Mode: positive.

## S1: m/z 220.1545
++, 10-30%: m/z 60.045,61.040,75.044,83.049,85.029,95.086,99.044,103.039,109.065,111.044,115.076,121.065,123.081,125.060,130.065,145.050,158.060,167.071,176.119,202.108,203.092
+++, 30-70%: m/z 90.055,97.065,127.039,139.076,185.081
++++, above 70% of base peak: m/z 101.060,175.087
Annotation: Low-mass fragments fit 115.076 C6H11O2+, 103.039 C4H7O3+, 90.055 C3H8NO2+, 75.044 C3H7O2+, 60.045 C2H6NO+. It comes off at 35 s.

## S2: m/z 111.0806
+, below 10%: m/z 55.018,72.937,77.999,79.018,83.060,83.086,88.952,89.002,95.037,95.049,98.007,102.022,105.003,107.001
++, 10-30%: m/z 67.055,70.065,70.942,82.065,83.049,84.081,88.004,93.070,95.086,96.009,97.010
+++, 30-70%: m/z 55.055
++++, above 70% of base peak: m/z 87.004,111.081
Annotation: Mass differences fit H2O to 93.070, C2H4 to 83.049. Low-mass fragments fit 95.086 C7H11+, 93.070 C7H9+, 83.086 C6H11+, 83.060 C4H7N2+, 82.065 C5H8N+, 70.065 C4H8N+, 67.055 C5H7+, 55.055 C4H7+, 55.018 C3H3O+. It comes off at 36 s.

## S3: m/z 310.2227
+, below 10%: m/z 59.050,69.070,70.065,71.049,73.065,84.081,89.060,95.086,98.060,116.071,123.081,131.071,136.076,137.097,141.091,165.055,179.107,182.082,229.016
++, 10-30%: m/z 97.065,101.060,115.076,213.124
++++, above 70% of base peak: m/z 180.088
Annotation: Tentative composition C14H32NO6+. This scan alone may not settle the call. It comes off at 36 s.

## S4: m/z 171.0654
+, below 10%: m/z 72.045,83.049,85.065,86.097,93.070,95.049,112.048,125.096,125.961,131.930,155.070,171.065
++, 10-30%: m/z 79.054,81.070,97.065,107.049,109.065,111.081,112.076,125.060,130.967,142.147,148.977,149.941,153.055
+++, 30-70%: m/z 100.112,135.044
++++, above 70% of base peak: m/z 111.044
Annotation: Ion C8H11O4+, likely [M+H]+ of C8H10O4; structure open. Confidence 0.84. It comes off at 37 s.
Peaks:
  171.065 = C8H11O4+ precursor
  153.055 = C8H9O3+
  135.044 = C8H7O2+
  125.060 = C7H9O2+
  111.044 = C6H7O2+
  109.065 = C7H9O+
  107.049 = C7H7O+
  97.065 = C6H9O+
  95.049 = C6H7O+
  93.070 = C7H9+
  85.065 = C5H9O+
  83.049 = C5H7O+
  81.070 = C6H9+
  79.054 = C6H7+
Chance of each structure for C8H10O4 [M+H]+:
  3,4-dihydroxyphenylglycol, OCC(O)c1ccc(O)c(O)c1, p=0.07
  1,6-Dihydroxy-4-methylcyclohexa-2,4-diene-1-carboxylic acid, CC1=CC(O)C(O)(C(=O)O)C=C1, p=0.04
  none of these, p=0.89

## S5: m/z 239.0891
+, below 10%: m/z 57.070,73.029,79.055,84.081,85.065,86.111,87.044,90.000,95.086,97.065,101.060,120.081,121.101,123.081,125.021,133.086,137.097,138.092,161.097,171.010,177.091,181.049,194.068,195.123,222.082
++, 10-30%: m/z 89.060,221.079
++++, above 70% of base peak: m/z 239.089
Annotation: Mass differences fit H2O to 221.079, CH3NO to 194.068. Low-mass fragments fit 133.086 C6H13O3+, 120.081 C8H10N+, 95.086 C7H11+, 89.060 C4H9O2+, 87.044 C4H7O2+, 85.065 C5H9O+, 84.081 C5H10N+, 79.055 C6H7+, 73.029 C3H5O2+, 57.070 C4H9+. It comes off at 37 s.

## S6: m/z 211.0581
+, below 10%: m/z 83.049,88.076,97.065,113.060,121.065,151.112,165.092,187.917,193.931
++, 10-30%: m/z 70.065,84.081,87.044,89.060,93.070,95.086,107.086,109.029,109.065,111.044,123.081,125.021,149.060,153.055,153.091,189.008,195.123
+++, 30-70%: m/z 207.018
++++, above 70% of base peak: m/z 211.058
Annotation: Low-mass fragments fit 113.060 C6H9O2+, 111.044 C6H7O2+, 109.065 C7H9O+, 97.065 C6H9O+, 89.060 C4H9O2+, 87.044 C4H7O2+, 83.049 C5H7O+. It comes off at 37 s.

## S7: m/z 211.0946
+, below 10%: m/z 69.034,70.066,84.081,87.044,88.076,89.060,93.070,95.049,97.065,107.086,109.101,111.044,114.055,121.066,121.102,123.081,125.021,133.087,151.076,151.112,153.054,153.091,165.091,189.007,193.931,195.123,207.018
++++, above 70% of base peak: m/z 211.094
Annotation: Low-mass fragments fit 133.087 C6H13O3+, 109.101 C8H13+, 107.086 C8H11+, 97.065 C6H9O+, 93.070 C7H9+, 89.060 C4H9O2+, 88.076 C4H10NO+, 87.044 C4H7O2+, 70.066 C4H8N+, 69.034 C4H5O+. It comes off at 38 s.

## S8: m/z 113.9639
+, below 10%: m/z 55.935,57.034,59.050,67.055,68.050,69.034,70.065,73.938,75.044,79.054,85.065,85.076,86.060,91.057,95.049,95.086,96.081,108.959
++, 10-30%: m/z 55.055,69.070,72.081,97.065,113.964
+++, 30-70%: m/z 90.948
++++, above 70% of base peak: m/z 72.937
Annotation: Probably not a sample metabolite as such: iron adduct ion, FeC2H4NO+. Confidence 0.97. It comes off at 39 s.

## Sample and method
Organism: Mus musculus
Instrument: Q Exactive
Sample: treatment: mono-colonized with Bacteroides dorei; material: feces
Study: Mono-Colonized GF Reporter Mice
